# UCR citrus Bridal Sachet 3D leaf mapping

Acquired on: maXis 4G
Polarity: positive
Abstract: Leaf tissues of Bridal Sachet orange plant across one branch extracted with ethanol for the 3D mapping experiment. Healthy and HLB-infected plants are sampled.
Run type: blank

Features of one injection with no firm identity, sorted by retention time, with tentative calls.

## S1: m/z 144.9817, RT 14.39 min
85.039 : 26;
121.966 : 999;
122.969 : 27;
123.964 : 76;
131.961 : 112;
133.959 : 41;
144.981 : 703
Reads as inorganic or metal-containing ion.

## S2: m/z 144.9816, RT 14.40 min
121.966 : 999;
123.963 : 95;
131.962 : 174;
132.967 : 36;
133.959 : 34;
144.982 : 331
Reads as inorganic or metal-containing ion.

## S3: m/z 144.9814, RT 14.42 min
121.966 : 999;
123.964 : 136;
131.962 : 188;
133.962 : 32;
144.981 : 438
Reads as inorganic or metal-containing ion.

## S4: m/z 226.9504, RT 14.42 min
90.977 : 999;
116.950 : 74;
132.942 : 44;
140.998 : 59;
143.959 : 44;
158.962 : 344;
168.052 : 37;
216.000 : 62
Likely salt cluster ion: C3HO4F3Na3+.

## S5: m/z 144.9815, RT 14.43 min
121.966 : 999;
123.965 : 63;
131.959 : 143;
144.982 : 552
Reads as inorganic or metal-containing ion.

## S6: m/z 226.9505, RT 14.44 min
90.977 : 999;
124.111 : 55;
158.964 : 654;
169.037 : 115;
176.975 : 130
Likely salt cluster ion: C3HO4F3Na3+. A better scan would help confirm this.

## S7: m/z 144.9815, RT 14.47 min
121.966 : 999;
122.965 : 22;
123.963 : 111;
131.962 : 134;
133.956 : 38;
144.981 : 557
Reads as inorganic or metal-containing ion.

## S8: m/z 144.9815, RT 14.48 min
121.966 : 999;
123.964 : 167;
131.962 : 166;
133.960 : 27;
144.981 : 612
Reads as inorganic or metal-containing ion.

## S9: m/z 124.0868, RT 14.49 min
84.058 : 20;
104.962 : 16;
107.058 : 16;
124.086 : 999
Ion C6H10N3+, likely [M+H]+ of C6H9N3; structure open.

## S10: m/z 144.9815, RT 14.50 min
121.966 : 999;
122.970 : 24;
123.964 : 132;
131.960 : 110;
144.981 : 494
Reads as inorganic or metal-containing ion.

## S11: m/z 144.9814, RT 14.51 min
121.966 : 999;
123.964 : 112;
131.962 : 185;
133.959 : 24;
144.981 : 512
Reads as inorganic or metal-containing ion.

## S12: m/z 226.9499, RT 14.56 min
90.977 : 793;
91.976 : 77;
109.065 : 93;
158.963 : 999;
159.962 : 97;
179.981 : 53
Likely salt cluster ion: C3HO4F3Na3+. A better scan would help confirm this.

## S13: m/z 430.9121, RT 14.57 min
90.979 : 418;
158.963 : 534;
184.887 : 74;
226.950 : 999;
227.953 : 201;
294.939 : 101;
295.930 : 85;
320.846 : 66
Reads as inorganic or metal-containing ion.

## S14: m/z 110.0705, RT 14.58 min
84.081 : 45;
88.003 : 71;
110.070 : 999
The ion is C5H8N3+. A better scan would help confirm this.

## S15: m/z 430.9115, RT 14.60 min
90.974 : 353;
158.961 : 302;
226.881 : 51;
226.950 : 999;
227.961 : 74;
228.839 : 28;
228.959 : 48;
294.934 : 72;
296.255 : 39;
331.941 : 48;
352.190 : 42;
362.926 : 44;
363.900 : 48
Reads as inorganic or metal-containing ion.
